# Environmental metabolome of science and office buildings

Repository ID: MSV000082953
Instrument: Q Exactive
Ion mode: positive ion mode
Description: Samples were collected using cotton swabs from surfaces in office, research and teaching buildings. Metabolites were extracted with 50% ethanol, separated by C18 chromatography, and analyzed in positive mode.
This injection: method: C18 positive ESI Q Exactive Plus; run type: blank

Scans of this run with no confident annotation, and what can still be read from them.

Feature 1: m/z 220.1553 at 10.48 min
59.0606 , 13 [C2H7N2+ (loss of C9H11N3)]; 70.0652 , 9 [C4H8N+ (loss of C7H10N4)]; 95.0603 , 11 [C5H7N2+ (loss of C6H11N3)]; 97.0761 , 15 [C5H9N2+ (loss of C6H9N3)]; 109.0760 , 11 [C6H9N2+ (loss of C5H9N3)]; 110.0713 , 21 [C5H8N3+ (loss of C6H10N2)]; 111.0916 , 14 [C6H11N2+ (loss of C5H7N3)]; 112.0870 , 25 [C5H10N3+ (loss of C6H8N2)]; 124.0870 , 12 [C6H10N3+ (loss of C5H8N2)]; 136.0869 , 25 [C7H10N3+ (loss of C4H8N2)]; 137.0820 , 62 [C6H9N4+ (loss of C5H9N)]; 138.1025 , 18 [C7H12N3+ (loss of C4H6N2)]; 151.0978 , 11 [C7H11N4+ (loss of C4H7N)]; 161.0819 , 15 [C8H9N4+ (loss of C3H9N)]; 162.1023 , 12 [C9H12N3+ (loss of C2H6N2)]; 177.1136 , 22; 178.1086 , 43 [C8H12N5+ (loss of C3H6)]; 179.0926 , 100; 179.1280 , 18; 202.1083 , 10; 203.1287 , 13 [C11H15N4+ (loss of NH3)]; 220.1551 , 43 [C11H18N5+ (precursor)]
ID: Best ion formula, uncertain: C11H18N5+. Estimated probability 0.52.

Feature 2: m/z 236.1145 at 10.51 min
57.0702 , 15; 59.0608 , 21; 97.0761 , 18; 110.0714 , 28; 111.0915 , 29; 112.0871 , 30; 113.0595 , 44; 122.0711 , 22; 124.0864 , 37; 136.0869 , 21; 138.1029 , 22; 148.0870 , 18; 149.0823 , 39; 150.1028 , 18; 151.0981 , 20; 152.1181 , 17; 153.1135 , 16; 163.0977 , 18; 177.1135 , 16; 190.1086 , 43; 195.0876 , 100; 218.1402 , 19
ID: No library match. Ranked ion formulas (unconfirmed): C10H14N5O2+ (96% of fragment height). Assuming C10H14N5O2+: fragments: 195.0876 C8H11N4O2+, 190.1086 C9H12N5+, 163.0977 C8H11N4+, 153.1135 C7H13N4+, 152.1181 C8H14N3+, 151.0981 C7H11N4+, 150.1028 C8H12N3+, 149.0823 C7H9N4+, 148.0870 C8H10N3+, 138.1029 C7H12N3+, 136.0869 C7H10N3+, 124.0864 C6H10N3+, 122.0711 C6H8N3+, 113.0595 C6H9O2+, 112.0871 C5H10N3+, 111.0915 C6H11N2+, 110.0714 C5H8N3+, 97.0761 C5H9N2+, 59.0608 C2H7N2+, 57.0702 C4H9+. Neutral losses: CH2O2 to 190.1086.

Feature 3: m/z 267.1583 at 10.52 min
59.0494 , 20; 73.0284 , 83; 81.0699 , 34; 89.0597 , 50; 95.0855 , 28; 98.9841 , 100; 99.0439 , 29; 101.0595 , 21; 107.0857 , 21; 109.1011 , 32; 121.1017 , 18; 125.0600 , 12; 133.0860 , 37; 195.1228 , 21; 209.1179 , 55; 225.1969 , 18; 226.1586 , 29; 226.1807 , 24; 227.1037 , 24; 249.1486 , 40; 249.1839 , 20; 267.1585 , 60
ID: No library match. Formula: undetermined. Neutral losses: H2O to 249.1486. Fragments with one fitting formula: 133.0860 C6H13O3+, 125.0600 C7H9O2+, 109.1011 C8H13+, 107.0857 C8H11+, 101.0595 C5H9O2+, 99.0439 C5H7O2+, 95.0855 C7H11+, 89.0597 C4H9O2+, 81.0699 C6H9+, 73.0284 C3H5O2+, 59.0494 C3H7O+. Commonly read as 133.0860 (polyethylene glycol unit), 89.0597 (polyethylene glycol unit), though other structures fit.

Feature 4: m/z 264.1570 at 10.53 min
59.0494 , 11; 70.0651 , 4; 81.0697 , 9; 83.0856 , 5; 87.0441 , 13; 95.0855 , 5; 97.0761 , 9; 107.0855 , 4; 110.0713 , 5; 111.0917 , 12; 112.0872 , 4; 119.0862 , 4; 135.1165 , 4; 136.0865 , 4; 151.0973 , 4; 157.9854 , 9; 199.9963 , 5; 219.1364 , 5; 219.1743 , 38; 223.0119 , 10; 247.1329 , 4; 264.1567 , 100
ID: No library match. Formula: undetermined. Neutral losses: CH3NO to 219.1364. Fragments with one fitting formula: 135.1165 C10H15+, 112.0872 C5H10N3+, 111.0917 C6H11N2+, 107.0855 C8H11+, 97.0761 C5H9N2+, 95.0855 C7H11+, 87.0441 C4H7O2+, 83.0856 C6H11+, 81.0697 C6H9+, 70.0651 C4H8N+, 59.0494 C3H7O+.

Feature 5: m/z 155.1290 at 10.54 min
69.0448 , 20 [C3H5N2+ (loss of C4H10N2)]; 70.0652 , 11 [C4H8N+ (loss of C3H7N3)]; 72.0444 , 8; 72.0808 , 14 [C4H10N+ (loss of C3H5N3)]; 83.0603 , 23 [C4H7N2+ (loss of C3H8N2)]; 85.0760 , 7 [C4H9N2+ (loss of C3H6N2)]; 95.0603 , 8 [C5H7N2+ (loss of C2H8N2)]; 97.0760 , 17 [C5H9N2+ (loss of C2H6N2)]; 98.0475 , 19; 109.0760 , 9 [C6H9N2+ (loss of CH6N2)]; 110.0713 , 56 [C5H8N3+ (loss of C2H7N)]; 111.0916 , 20 [C6H11N2+ (loss of CH4N2)]; 112.0870 , 24 [C5H10N3+ (loss of C2H5N)]; 113.0166 , 7; 113.0709 , 16; 113.1072 , 8 [C6H13N2+ (loss of CH2N2)]; 114.0165 , 19; 114.0913 , 100; 114.1025 , 25 [C5H12N3+ (loss of C2H3N)]; 138.1024 , 19 [C7H12N3+ (loss of NH3)]; 139.0740 , 18; 155.1288 , 52 [C7H15N4+ (precursor)]
ID: Ion formula C7H15N4+; adduct and structure open. Estimated probability 0.99.

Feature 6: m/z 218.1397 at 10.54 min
95.0602 , 23 [C5H7N2+ (loss of C6H9N3)]; 97.0762 , 18 [C5H9N2+ (loss of C6H7N3)]; 109.0759 , 21 [C6H9N2+ (loss of C5H7N3)]; 110.0714 , 38 [C5H8N3+ (loss of C6H8N2)]; 122.0713 , 42 [C6H8N3+ (loss of C5H8N2)]; 134.0714 , 26 [C7H8N3+ (loss of C4H8N2)]; 135.0664 , 38 [C6H7N4+ (loss of C5H9N)]; 136.0869 , 55 [C7H10N3+ (loss of C4H6N2)]; 137.0821 , 26 [C6H9N4+ (loss of C5H7N)]; 149.0818 , 26 [C7H9N4+ (loss of C4H7N)]; 150.1024 , 18 [C8H12N3+ (loss of C3H4N2)]; 153.9366 , 20; 161.0822 , 24 [C8H9N4+ (loss of C3H7N)]; 175.0978 , 38 [C9H11N4+ (loss of C2H5N)]; 176.0926 , 61 [C8H10N5+ (loss of C3H6)]; 176.9528 , 21; 177.0774 , 63; 177.1135 , 76; 178.1085 , 47 [C8H12N5+ (loss of C3H4)]; 180.0768 , 22; 201.1135 , 22 [C11H13N4+ (loss of NH3)]; 218.1402 , 100 [C11H16N5+ (precursor)]
ID: Best ion formula, uncertain: C11H16N5+. A better scan would help confirm this. Estimated probability 0.79.

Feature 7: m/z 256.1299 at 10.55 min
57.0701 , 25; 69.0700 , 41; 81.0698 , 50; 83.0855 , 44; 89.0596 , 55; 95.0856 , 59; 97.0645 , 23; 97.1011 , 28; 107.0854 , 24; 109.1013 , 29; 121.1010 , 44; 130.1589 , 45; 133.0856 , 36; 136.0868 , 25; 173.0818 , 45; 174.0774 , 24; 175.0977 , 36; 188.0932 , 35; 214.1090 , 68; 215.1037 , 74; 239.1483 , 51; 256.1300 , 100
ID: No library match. Formula: undetermined. Fragments with one fitting formula: 174.0774 C8H8N5+, 173.0818 C9H9N4+, 136.0868 C7H10N3+, 133.0856 C6H13O3+, 130.1589 C8H20N+, 109.1013 C8H13+, 107.0854 C8H11+, 97.1011 C7H13+, 97.0645 C6H9O+, 95.0856 C7H11+, 89.0596 C4H9O2+, 83.0855 C6H11+, 81.0698 C6H9+, 69.0700 C5H9+, 57.0701 C4H9+. Commonly read as 133.0856 (polyethylene glycol unit), 89.0596 (polyethylene glycol unit), though other structures fit.

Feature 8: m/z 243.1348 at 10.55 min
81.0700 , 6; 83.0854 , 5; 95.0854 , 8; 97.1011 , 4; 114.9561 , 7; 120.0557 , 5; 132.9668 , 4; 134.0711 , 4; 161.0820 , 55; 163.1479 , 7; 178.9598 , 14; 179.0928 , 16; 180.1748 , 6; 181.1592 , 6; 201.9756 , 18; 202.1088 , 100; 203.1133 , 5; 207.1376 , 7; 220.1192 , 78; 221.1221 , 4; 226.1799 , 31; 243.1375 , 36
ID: Ion formula C12H15N6+; adduct and structure open. This ion alone may not settle the call.

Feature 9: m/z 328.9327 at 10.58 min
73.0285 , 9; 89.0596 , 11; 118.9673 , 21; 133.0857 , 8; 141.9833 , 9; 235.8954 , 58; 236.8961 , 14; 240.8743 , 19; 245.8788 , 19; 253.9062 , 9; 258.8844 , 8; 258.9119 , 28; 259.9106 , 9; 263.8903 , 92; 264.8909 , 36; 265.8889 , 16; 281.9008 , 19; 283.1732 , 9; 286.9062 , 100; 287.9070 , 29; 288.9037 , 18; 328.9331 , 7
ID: Likely inorganic or metal-containing ion. Estimated probability 0.80.

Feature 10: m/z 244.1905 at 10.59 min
81.0699 , 17 [C6H9+ (loss of C7H17NO3)]; 83.0855 , 15 [C6H11+ (loss of C7H15NO3)]; 95.0604 , 6; 95.0855 , 10 [C7H11+ (loss of C6H15NO3)]; 97.1010 , 12 [C7H13+ (loss of C6H13NO3)]; 107.0854 , 8 [C8H11+ (loss of C5H15NO3)]; 111.0803 , 7 [C7H11O+ (loss of C6H15NO2)]; 121.1008 , 7; 161.0820 , 44; 163.1480 , 23 [C12H19+ (loss of CH7NO3)]; 179.0927 , 13; 180.1743 , 17 [C12H22N+ (loss of CH2O2 + H2O)]; 181.1587 , 16 [C12H21O+ (loss of CH5NO2)]; 198.1849 , 7 [C12H24NO+ (loss of CH2O2)]; 202.1086 , 71; 203.1111 , 14; 203.9711 , 7; 204.1243 , 6; 220.1193 , 43; 221.1232 , 8; 226.1800 , 100 [C13H24NO2+ (loss of H2O)]; 227.1836 , 9
ID: Ion C13H26NO3+, likely [M+H]+ of C13H25NO3; structure open. Estimated probability 0.90.
Chance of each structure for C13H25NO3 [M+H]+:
  13% 13-amino-13-oxotridecanoic acid, NC(=O)CCCCCCCCCCCC(=O)O (in silico)
  3% 12-formamidododecanoic acid, O=CNCCCCCCCCCCCC(=O)O
  84% not listed

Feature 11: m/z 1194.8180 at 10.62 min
83.0490 , 10 [C5H7O+]; 107.0491 , 16 [C7H7O+]; 149.0595 , 12 [C9H9O2+]; 163.1115 , 33 [C11H15O+]; 205.1222 , 13 [C13H17O2+]; 219.1742 , 93 [C15H23O+]; 415.1747 , 14 [C23H27O7+]; 563.2264 , 100; 564.2297 , 13; 619.2889 , 52; 620.2934 , 9; 675.3513 , 52 [C40H51O9+]; 676.3555 , 8; 711.2786 , 8; 729.2896 , 35 [C41H45O12+]; 731.4140 , 56 [C44H59O9+]; 732.4181 , 11; 785.3513 , 26 [C45H53O12+]; 787.4762 , 17 [C48H67O9+]; 841.4127 , 14 [C49H61O12+]; 843.5383 , 11 [C52H75O9+]; 899.6018 , 13 [C56H83O9+]
ID: Best ion formula, uncertain: C73H112NO12+. Estimated probability 0.69.

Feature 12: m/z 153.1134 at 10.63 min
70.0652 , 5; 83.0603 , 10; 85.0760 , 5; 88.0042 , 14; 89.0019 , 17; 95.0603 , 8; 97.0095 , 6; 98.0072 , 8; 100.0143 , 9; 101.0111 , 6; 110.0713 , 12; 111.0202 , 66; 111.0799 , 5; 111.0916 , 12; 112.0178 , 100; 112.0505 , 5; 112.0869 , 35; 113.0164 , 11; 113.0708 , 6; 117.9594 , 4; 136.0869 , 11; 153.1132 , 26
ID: Ion formula C7H13N4+; adduct and structure open. A better scan would help confirm this. Much of the strong signal is not assigned to this ion.

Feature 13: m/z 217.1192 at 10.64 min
81.0449 , 19 [C4H5N2+ (loss of C6H8N4)]; 95.0604 , 15 [C5H7N2+ (loss of C5H6N4)]; 107.0603 , 14 [C6H7N2+ (loss of C4H6N4)]; 109.0761 , 12 [C6H9N2+ (loss of C4H4N4)]; 110.0712 , 19 [C5H8N3+ (loss of C5H5N3)]; 111.0791 , 14; 122.0713 , 26 [C6H8N3+ (loss of C4H5N3)]; 134.0713 , 59 [C7H8N3+ (loss of C3H5N3)]; 135.0667 , 35 [C6H7N4+ (loss of C4H6N2)]; 136.0870 , 21 [C7H10N3+ (loss of C3H3N3)]; 137.0824 , 14 [C6H9N4+ (loss of C4H4N2)]; 148.0868 , 17 [C8H10N3+ (loss of C2H3N3)]; 149.0816 , 26 [C7H9N4+ (loss of C3H4N2)]; 153.9370 , 13; 175.0979 , 100 [C9H11N4+ (loss of CH2N2)]; 176.0931 , 100 [C8H10N5+ (loss of C2H3N)]; 176.1058 , 32 [C9H12N4+•]; 177.0776 , 31; 177.1005 , 19 [C8H11N5+•]; 177.1136 , 28; 200.0930 , 17 [C10H10N5+ (loss of NH3)]; 217.1213 , 84 [C10H13N6+ (precursor)]
ID: Best ion formula, uncertain: C10H13N6+. Estimated probability 0.74.

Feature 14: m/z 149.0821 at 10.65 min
66.0340 , 4; 67.0292 , 100 [C3H3N2+ (loss of C4H6N2)]; 68.0496 , 5 [C4H6N+ (loss of C3H3N3)]; 105.0335 , 27; 107.0604 , 13 [C6H7N2+ (loss of CH2N2)]; 108.0566 , 6; 108.0683 , 22 [C6H8N2+•]; 109.0763 , 8 [C6H9N2+ (loss of CN2)]; 110.0839 , 4; 122.0713 , 19 [C6H8N3+ (loss of HCN)]; 140.0818 , 7; 149.0820 , 63 [C7H9N4+ (precursor)]
ID: Ion C7H9N4+, likely [M+H]+ of C7H8N4; structure open. Estimated probability 0.80.
Chance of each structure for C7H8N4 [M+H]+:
  9% (4,6-Dimethylpyrimidin-2-yl)cyanamide, Cc1cc(C)nc(NC#N)n1
  9% (2,6-dimethylpyrimidin-4-yl)cyanamide, Cc1cc(NC#N)nc(C)n1
  6% 5,7-dimethyl-[1,2,4]triazolo[1,5-a]pyrimidine, Cc1cc(C)n2ncnc2n1
  76% not listed

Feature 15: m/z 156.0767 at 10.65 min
58.0654 , 7 [C3H8N+ (loss of C3H2N2O2)]; 69.0448 , 39 [C3H5N2+ (loss of C3H5NO2)]; 70.0652 , 14 [C4H8N+ (loss of C2H2N2O2)]; 72.0808 , 13 [C4H10N+ (loss of C2N2O2)]; 84.0556 , 7 [C3H6N3+ (loss of C3H4O2)]; 85.0760 , 10 [C4H9N2+ (loss of C2HNO2)]; 97.0760 , 21 [C5H9N2+ (loss of CHNO2)]; 98.0475 , 53; 98.0964 , 15; 110.0713 , 100 [C5H8N3+ (loss of CH2O2)]; 111.0917 , 17; 112.0871 , 16 [C5H10N3+ (loss of CO2)]; 113.1072 , 8; 114.0662 , 11 [C4H8N3O+ (loss of C2H2O)]; 114.0913 , 78; 114.1026 , 25; 115.0502 , 13 [C4H7N2O2+ (loss of C2H3N)]; 115.0947 , 11; 138.1024 , 17; 139.0741 , 45 [C6H9N3O+•]; 139.1227 , 11; 156.0764 , 9 [C6H10N3O2+ (precursor)]
ID: [M+H]+ of C6H9N3O2; best candidate, uncertain: histidine, NC(Cc1c[nH]cn1)C(=O)O. Estimated probability 0.56.
Chance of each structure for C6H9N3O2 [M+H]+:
  56% histidine, NC(Cc1c[nH]cn1)C(=O)O
  44% not listed

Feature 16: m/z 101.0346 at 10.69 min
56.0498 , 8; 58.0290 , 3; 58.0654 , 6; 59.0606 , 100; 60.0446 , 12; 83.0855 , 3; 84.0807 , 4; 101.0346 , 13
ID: Ion C3H5N2O2+, likely [M+H]+ of C3H4N2O2; structure open. Much of the strong signal is not assigned to this ion.

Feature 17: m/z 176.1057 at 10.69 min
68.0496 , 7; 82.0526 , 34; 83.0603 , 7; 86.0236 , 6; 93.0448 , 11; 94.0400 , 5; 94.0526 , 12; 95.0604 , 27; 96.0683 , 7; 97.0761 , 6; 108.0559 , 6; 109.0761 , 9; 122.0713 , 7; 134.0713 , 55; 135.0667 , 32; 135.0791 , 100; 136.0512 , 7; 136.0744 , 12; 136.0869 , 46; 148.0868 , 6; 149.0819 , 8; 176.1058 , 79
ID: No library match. Formula: undetermined. Fragments with one fitting formula: 149.0819 C7H9N4+, 148.0868 C8H10N3+, 136.0869 C7H10N3+, 135.0667 C6H7N4+, 134.0713 C7H8N3+, 122.0713 C6H8N3+, 109.0761 C6H9N2+, 108.0559 C5H6N3+, 68.0496 C4H6N+.

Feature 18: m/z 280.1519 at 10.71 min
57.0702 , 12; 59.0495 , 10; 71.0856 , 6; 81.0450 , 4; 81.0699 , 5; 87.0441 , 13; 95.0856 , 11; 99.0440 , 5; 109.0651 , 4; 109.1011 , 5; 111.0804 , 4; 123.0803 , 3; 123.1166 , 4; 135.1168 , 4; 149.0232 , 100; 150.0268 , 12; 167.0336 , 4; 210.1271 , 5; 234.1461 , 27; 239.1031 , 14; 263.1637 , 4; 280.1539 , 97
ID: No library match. Ranked ion formulas (unconfirmed): C13H23NNaO4+ (75% of fragment height). Neutral losses: CH2O2 to 234.1461. Fragments with one fitting formula: 109.1011 C8H13+, 95.0856 C7H11+, 87.0441 C4H7O2+, 71.0856 C5H11+, 59.0495 C3H7O+, 57.0702 C4H9+.

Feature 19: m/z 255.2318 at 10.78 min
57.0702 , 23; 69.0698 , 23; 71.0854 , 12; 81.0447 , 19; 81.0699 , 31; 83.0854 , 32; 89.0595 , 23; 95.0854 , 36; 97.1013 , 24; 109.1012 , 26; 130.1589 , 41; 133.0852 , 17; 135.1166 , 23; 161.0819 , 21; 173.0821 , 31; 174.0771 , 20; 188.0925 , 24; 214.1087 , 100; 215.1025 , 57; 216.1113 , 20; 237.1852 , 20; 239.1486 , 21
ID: Ion C16H31O2+, likely [M+H]+ of C16H30O2; structure open. Much of the strong signal is not assigned to this ion.

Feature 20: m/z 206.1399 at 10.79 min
73.0648 , 35; 110.0715 , 16 [C5H8N3+ (loss of C5H8N2)]; 112.0870 , 25 [C5H10N3+ (loss of C5H6N2)]; 115.9640 , 26; 116.0529 , 29; 122.0713 , 25 [C6H8N3+ (loss of C4H8N2)]; 123.0916 , 17 [C7H11N2+ (loss of C3H5N3)]; 124.0870 , 41 [C6H10N3+ (loss of C4H6N2)]; 137.0822 , 32 [C6H9N4+ (loss of C4H7N)]; 148.0868 , 32 [C8H10N3+ (loss of C2H6N2)]; 156.9906 , 16; 163.0977 , 29 [C8H11N4+ (loss of C2H5N)]; 164.0924 , 35 [C7H10N5+ (loss of C3H6)]; 164.1175 , 17 [C9H14N3+ (loss of CH2N2)]; 165.0544 , 17; 165.0771 , 35; 165.1134 , 78 [C8H13N4+ (loss of C2H3N)]; 166.0973 , 17; 179.0930 , 19; 189.1133 , 30 [C10H13N4+ (loss of NH3)]; 191.1429 , 19; 206.1402 , 100 [C10H16N5+ (precursor)]
ID: Best ion formula, uncertain: C10H16N5+. A better scan would help confirm this. Estimated probability 0.84.

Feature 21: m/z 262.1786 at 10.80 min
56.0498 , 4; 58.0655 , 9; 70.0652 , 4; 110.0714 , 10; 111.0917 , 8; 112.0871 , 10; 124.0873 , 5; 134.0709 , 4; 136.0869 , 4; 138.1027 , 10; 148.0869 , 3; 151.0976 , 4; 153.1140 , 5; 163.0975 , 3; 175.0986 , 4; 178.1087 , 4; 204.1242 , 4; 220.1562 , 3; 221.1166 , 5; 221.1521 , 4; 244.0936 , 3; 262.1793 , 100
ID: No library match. Formula: undetermined. Fragments with one fitting formula: 163.0975 C8H11N4+, 151.0976 C7H11N4+, 112.0871 C5H10N3+, 111.0917 C6H11N2+, 70.0652 C4H8N+, 58.0655 C3H8N+, 56.0498 C3H6N+. Commonly read as 70.0652 (proline immonium), though other structures fit.

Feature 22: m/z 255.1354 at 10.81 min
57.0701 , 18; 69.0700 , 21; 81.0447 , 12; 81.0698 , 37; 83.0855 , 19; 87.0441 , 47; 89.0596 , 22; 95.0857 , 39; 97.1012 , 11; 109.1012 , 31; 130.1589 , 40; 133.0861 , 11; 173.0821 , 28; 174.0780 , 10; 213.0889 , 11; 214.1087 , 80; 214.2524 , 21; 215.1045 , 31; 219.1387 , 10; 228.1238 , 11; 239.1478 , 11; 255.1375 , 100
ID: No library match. Formula: undetermined. Neutral losses: HCN to 228.1238, C3H6 to 213.0889. Fragments with one fitting formula: 173.0821 C9H9N4+, 133.0861 C6H13O3+, 130.1589 C8H20N+, 109.1012 C8H13+, 97.1012 C7H13+, 95.0857 C7H11+, 89.0596 C4H9O2+, 87.0441 C4H7O2+, 83.0855 C6H11+, 81.0698 C6H9+, 81.0447 C4H5N2+, 69.0700 C5H9+, 57.0701 C4H9+. Commonly read as 89.0596 (polyethylene glycol unit), though other structures fit.
